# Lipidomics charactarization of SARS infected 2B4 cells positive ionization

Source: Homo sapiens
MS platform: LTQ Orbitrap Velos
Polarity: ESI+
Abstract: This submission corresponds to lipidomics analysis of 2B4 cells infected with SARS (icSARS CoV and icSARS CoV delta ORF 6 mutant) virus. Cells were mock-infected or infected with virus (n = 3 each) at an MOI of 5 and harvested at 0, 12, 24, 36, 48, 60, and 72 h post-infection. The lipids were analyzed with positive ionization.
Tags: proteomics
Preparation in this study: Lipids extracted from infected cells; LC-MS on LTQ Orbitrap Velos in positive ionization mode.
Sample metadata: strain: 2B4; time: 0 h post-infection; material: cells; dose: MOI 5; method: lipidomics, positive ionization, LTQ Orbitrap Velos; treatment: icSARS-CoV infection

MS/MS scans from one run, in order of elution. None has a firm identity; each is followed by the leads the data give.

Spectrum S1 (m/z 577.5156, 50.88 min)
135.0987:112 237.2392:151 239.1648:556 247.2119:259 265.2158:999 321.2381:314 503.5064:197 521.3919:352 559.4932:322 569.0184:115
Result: Ion formula C37H69O4+; adduct and structure open. A better scan would help confirm this.

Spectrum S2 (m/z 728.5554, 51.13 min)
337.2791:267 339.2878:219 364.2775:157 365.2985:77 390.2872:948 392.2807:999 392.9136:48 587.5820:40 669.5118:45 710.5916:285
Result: Ion formula probably C41H79NO7P+.
Fragment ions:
339.2878 C21H39O3+

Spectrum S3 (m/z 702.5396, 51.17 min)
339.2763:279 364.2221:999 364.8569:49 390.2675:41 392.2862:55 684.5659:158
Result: Ion formula probably C39H77NO7P+. A better scan would help confirm this.
Fragment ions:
364.2221 C17H35NO5P+

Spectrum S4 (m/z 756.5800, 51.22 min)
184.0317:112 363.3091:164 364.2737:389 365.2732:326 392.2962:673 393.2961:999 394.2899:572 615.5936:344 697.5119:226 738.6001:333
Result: No confident formula. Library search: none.

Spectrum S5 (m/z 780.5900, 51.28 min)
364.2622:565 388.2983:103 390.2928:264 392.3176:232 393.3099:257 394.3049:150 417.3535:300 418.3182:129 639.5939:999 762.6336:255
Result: Ion C45H83NO7P+, likely [M+H]+ of C45H82NO7P; structure open. A better scan would help confirm this.
Fragment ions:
394.3049 C20H45NO4P+
393.3099 C21H46O4P+
388.2983 C28H38N+
364.2622 C25H34NO+

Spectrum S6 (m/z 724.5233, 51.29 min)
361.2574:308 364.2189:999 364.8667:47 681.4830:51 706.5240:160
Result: Ion formula probably C41H75NO7P+. A better scan would help confirm this.
Fragment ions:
681.4830 C39H70O7P+ loss of C2H5N

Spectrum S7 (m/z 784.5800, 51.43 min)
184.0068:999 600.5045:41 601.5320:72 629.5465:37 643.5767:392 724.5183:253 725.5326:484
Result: Tentatively the lipid PC 36:3 (C44H82NO8P, [M+H]+). A better scan would help confirm this.
Fragment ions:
725.5326 C41H76NO7P+•
643.5767 C39H80O4P+

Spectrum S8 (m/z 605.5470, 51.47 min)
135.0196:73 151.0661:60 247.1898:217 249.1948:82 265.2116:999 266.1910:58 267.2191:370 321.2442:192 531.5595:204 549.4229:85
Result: Ion formula C39H73O4+; adduct and structure open. A better scan would help confirm this.

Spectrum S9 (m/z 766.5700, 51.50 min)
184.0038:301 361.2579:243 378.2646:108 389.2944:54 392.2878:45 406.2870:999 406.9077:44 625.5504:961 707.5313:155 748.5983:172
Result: Ion formula probably C44H81NO7P+. A better scan would help confirm this.
Fragment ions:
707.5313 C42H76O6P+ loss of C2H5NO
625.5504 C42H73O3+

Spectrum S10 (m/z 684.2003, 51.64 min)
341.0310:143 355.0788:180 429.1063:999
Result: Likely siloxane background ion. A better scan would help confirm this.

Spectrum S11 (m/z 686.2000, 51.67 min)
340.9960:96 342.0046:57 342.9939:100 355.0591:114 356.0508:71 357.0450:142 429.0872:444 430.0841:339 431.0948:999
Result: Likely siloxane background ion. A better scan would help confirm this.

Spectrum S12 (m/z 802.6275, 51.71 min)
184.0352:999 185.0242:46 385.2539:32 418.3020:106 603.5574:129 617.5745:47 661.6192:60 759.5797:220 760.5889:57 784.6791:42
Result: Ion formula probably C45H89NO8P+. A better scan would help confirm this.
Fragment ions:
603.5574 C39H73NO3+•
184.0352 C4H11NO5P+

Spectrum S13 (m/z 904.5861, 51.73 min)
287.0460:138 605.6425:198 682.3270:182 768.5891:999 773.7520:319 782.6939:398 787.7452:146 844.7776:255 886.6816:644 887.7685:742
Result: Ion formula probably C47H87NO13P+. Much of the strong signal is not assigned to this ion.

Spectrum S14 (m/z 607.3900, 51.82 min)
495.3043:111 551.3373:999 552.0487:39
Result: Ion formula probably C38H56O4P+. A better scan would help confirm this. Much of the strong signal is not assigned to this ion.

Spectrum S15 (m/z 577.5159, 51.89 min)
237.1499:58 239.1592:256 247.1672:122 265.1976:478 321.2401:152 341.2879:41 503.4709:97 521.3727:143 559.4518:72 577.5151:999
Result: Ion formula C37H69O4+; adduct and structure open. A better scan would help confirm this.

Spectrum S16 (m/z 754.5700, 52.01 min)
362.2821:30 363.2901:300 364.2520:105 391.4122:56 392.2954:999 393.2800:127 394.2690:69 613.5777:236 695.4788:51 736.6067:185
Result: Ion formula C43H81NO7P+; adduct and structure open. A better scan would help confirm this.

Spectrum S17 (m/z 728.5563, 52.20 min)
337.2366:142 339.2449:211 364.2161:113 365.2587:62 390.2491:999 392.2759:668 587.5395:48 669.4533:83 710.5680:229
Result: Ion formula C41H79NO7P+; adduct and structure open. A better scan would help confirm this.

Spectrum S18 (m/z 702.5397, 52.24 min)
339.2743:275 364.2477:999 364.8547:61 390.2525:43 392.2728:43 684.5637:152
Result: Ion formula C39H77NO7P+; adduct and structure open. Likely class: Glycerophospholipids. A better scan would help confirm this.
Fragment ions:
364.2477 C21H34NO4+

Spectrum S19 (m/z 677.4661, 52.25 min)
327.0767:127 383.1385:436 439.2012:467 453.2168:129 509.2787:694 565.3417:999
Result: Ion formula probably C43H66O4P+.
Fragment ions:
565.3417 C35H50O4P+
509.2787 C31H42O4P+
453.2168 C27H34O4P+
439.2012 C26H32O4P+
383.1385 C22H24O4P+
327.0767 C18H16O4P+

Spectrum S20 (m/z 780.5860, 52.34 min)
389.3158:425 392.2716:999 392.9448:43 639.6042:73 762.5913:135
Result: Ion formula probably C45H83NO7P+.
Fragment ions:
639.6042 C44H79O2+
389.3158 C22H46O3P+

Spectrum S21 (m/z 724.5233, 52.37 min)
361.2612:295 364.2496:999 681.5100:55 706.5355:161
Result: Ion formula C41H75NO7P+; adduct and structure open. Likely class: Glycerophospholipids. A better scan would help confirm this.
Fragment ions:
361.2612 C22H35NO3+•

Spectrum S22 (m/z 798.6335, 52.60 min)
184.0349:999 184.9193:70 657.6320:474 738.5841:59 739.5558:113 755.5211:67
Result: Ion formula probably C46H89NO7P+. A better scan would help confirm this.

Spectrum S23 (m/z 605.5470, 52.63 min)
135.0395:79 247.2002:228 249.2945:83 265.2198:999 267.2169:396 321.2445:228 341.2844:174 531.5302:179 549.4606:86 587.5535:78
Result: Ion formula C39H73O4+; adduct and structure open. A better scan would help confirm this.

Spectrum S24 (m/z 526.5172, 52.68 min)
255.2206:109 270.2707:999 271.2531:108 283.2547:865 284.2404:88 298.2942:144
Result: Ion formula C33H68NO3+; adduct and structure open. A better scan would help confirm this.

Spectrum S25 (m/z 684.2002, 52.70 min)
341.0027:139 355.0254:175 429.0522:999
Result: Likely siloxane background ion. A better scan would help confirm this.

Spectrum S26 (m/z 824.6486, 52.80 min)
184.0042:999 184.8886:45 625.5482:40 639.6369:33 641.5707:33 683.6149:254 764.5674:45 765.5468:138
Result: Ion formula probably C48H91NO7P+. A better scan would help confirm this.

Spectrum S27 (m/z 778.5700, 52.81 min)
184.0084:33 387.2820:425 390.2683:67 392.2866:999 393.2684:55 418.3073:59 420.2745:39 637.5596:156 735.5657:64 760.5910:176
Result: Ion formula C45H81NO7P+; adduct and structure open.

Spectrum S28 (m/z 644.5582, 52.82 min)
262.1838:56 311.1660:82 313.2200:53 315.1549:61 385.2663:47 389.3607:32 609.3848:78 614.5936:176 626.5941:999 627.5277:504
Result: Ion formula probably C41H74NO4+. A better scan would help confirm this. Much of the strong signal is not assigned to this ion.

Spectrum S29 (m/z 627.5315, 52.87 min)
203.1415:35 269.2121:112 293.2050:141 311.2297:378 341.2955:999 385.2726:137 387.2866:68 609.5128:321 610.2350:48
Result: Ion formula probably C41H71O4+. Much of the strong signal is not assigned to this ion.

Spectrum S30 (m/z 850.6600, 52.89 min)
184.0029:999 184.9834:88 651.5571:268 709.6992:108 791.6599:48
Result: Tentatively the lipid PC 42:3 (C50H94NO8P, [M+H-H2O]+). A better scan would help confirm this.
Fragment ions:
651.5571 C43H73NO3+•
184.9834 C3H6O7P+

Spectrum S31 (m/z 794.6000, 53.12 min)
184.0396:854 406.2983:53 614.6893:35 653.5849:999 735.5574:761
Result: Ion formula probably C46H85NO7P+.

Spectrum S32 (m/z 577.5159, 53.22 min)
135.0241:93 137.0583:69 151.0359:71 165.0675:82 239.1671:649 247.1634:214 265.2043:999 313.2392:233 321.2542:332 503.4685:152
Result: Ion formula probably C37H69O4+. A better scan would help confirm this.

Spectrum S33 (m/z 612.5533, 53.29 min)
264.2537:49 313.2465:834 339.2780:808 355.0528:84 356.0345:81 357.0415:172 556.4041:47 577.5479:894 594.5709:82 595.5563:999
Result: Ion formula C37H74NO5+; adduct and structure open. A better scan would help confirm this.

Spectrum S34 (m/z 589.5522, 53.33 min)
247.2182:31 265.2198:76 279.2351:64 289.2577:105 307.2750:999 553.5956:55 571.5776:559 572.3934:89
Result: Ion formula C39H73O3+; adduct and structure open. A better scan would help confirm this. Much of the strong signal is not assigned to this ion.
